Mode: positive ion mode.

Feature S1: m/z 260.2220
1) 57.0703[3%] [C4H9+]
2) 102.0549[16%] [C4H8NO2+ (loss of C10H22O)]
3) 116.0706[61%] [C5H10NO2+ (loss of C9H20O)]
4) 260.2220[100%] [C14H30NO3+ precursor]
Which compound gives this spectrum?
C14H30NO3+; most likely C14H29NO3 as [M+H]+. No structure assigned. (p = 0.89). Observed at 4.5 min.

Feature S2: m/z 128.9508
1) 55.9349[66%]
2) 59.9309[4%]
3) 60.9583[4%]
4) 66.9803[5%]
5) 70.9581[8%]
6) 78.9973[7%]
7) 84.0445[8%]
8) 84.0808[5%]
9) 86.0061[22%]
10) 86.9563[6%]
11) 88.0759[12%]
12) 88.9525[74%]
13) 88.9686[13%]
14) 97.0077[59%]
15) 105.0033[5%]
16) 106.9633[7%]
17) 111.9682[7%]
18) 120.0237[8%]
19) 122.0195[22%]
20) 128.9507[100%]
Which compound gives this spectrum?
Reads as inorganic or metal-containing ion. (p = 0.80). Observed at 4.6 min.

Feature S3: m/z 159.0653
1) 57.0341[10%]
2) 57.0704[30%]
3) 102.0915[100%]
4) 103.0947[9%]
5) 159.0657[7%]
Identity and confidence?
Composition C7H11O4+; not identified further. A better scan would help confirm this. Observed at 4.6 min.

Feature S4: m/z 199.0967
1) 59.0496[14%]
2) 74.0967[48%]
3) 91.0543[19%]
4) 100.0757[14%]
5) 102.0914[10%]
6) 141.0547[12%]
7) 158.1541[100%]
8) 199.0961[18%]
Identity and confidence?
Best ion formula, uncertain: C10H15O4+. A better scan would help confirm this. Some main peaks are unassigned, so the spectrum may be mixed. Observed at 4.6 min.

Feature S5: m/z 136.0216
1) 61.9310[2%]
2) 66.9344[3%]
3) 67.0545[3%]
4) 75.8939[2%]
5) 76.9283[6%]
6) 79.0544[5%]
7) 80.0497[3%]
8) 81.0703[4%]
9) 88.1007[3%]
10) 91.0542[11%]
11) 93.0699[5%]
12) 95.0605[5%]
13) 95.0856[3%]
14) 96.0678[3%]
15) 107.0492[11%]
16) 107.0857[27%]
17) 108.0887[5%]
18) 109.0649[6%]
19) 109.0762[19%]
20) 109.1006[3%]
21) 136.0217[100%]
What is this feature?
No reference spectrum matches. Formula: undetermined. Observed at 4.6 min.

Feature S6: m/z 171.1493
1) 57.0703[3%] [C4H9+ (loss of C5H10N2O)]
2) 72.0447[60%] [C3H6NO+ (loss of C6H13N)]
3) 83.0857[13%] [C6H11+ (loss of C3H8N2O)]
4) 88.9528[10%]
5) 89.0710[81%] [C3H9N2O+ (loss of C6H10)]
6) 89.9398[3%]
7) 125.9611[7%]
8) 130.9666[8%]
9) 148.0181[4%]
10) 148.9773[26%]
11) 171.1493[100%] [C9H19N2O+ precursor]
Identity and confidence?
C9H19N2O+; most likely C9H18N2O as [M+H]+. No structure assigned. (p = 0.87). Observed at 4.6 min.
Possible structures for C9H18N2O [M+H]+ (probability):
- 3-Cyclohexyl-1,1-dimethylurea, CN(C)C(=O)NC1CCCCC1 49%
- none of these 51%

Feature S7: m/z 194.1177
1) 58.0656[21%] [C3H8N+ (loss of C8H8O2)]
2) 107.0493[3%] [C7H7O+ (loss of C4H9NO)]
3) 135.0441[67%] [C8H7O2+ (loss of C3H9N)]
4) 194.1176[100%] [C11H16NO2+ precursor]
Best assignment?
Tentatively (4-carboxyphenyl)methyl-trimethylazanium, C[N+](C)(C)Cc1ccc(C(=O)O)cc1 (C11H16NO2, [M]+). (p = 0.57). Observed at 4.6 min.
Possible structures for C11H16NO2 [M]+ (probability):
- (4-carboxyphenyl)methyl-trimethylazanium, C[N+](C)(C)Cc1ccc(C(=O)O)cc1 57%
- (3-carboxyphenyl)methyl-trimethylazanium, C[N+](C)(C)Cc1cccc(C(=O)O)c1 6%
- none of these 37%

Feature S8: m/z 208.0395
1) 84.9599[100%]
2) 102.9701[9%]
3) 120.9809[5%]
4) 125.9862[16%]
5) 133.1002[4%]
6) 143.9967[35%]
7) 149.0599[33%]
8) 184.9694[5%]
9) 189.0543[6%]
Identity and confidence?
Reads as inorganic or metal-containing ion. (p = 0.80). Observed at 4.6 min.

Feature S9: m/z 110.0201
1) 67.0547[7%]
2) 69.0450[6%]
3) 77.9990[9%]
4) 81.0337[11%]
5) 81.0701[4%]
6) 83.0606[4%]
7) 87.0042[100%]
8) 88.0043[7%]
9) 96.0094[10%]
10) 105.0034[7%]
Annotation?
Likely magnesium adduct ion: MgC2H4N3O+. A better scan would help confirm this. (p = 0.89). Observed at 4.7 min.

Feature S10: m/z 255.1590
1) 57.0704[15%] [C4H9+ (loss of C10H14O4)]
2) 84.9597[23%]
3) 95.0856[5%] [C7H11+ (loss of C7H12O4)]
4) 109.1014[17%] [C8H13+ (loss of C6H10O4)]
5) 137.0965[4%] [C9H13O+ (loss of C5H10O3)]
6) 139.0754[17%] [C8H11O2+ (loss of C6H12O2)]
7) 149.1325[15%] [C11H17+ (loss of C3H6O4)]
8) 151.1481[10%] [C11H19+ (loss of C3H4O4)]
9) 158.9278[18%]
10) 167.1430[13%] [C11H19O+ (loss of C3H4O3)]
11) 176.9381[14%]
12) 195.1380[100%] [C12H19O2+ (loss of C2H4O2)]
13) 196.1414[5%]
14) 204.9333[19%]
15) 214.9171[5%]
16) 222.9441[11%]
17) 232.9281[39%]
18) 250.9385[27%]
19) 255.1589[5%] [C14H23O4+ precursor]
Best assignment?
C14H23O4+; most likely C14H22O4 as [M+H]+. No structure assigned. (p = 0.89). Observed at 4.7 min.

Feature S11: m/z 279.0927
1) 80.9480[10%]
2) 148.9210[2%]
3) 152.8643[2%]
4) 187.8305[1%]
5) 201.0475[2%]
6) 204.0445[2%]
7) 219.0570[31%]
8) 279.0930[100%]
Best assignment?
Best ion formula, uncertain: C18H16OP+. Observed at 4.7 min.

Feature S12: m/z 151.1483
1) 57.0705[27%] [C4H9+ (loss of C7H10)]
2) 67.0546[9%] [C5H7+ (loss of C6H12)]
3) 81.0701[34%] [C6H9+ (loss of C5H10)]
4) 86.8661[5%]
5) 95.0857[55%] [C7H11+ (loss of C4H8)]
6) 100.0245[36%]
7) 105.0031[12%]
8) 105.0701[8%]
9) 107.0857[13%] [C8H11+ (loss of C3H8)]
10) 109.0650[11%]
11) 109.1014[100%] [C8H13+ (loss of C3H6)]
12) 110.0092[5%]
13) 110.0715[19%]
14) 118.0347[7%]
15) 123.0801[27%]
16) 123.1172[11%] [C9H15+ (loss of C2H4)]
17) 124.0869[9%]
18) 128.0194[55%]
19) 133.0652[7%]
20) 134.0605[7%]
21) 134.0709[10%]
22) 151.1482[90%] [C11H19+ precursor]
Identity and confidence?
Composition C11H19+; not identified further. A better scan would help confirm this. (p = 0.98). Observed at 4.8 min.

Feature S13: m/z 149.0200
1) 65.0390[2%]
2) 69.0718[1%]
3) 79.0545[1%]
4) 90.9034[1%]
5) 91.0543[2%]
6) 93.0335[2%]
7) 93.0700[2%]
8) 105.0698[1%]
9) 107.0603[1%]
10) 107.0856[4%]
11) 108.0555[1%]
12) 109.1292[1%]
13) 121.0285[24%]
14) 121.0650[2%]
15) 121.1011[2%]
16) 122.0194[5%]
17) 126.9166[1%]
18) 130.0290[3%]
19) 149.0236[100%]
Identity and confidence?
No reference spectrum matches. Formula: undetermined. By mass alone: 93.0335 C6H5O+, 65.0390 C5H5+. Observed at 4.9 min.

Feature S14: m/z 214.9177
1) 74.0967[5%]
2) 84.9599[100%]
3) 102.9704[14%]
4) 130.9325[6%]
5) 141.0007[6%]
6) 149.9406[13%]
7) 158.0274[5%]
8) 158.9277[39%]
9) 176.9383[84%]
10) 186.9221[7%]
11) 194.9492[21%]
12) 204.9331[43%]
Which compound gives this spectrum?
Reads as inorganic or metal-containing ion. (p = 0.80). Observed at 4.9 min.

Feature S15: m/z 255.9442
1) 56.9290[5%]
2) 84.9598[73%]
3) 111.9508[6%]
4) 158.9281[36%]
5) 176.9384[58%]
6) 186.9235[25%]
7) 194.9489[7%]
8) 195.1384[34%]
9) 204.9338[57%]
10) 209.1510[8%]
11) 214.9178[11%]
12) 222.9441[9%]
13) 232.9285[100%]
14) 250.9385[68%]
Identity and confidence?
Reads as inorganic or metal-containing ion. (p = 0.80). Observed at 4.9 min.

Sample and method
Mass spectrometer: Q Exactive
Study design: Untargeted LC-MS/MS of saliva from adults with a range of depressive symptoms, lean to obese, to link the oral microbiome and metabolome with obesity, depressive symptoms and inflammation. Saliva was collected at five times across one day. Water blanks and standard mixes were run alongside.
Run type: blank
Data set: SEED - Saliva Dataset
Repository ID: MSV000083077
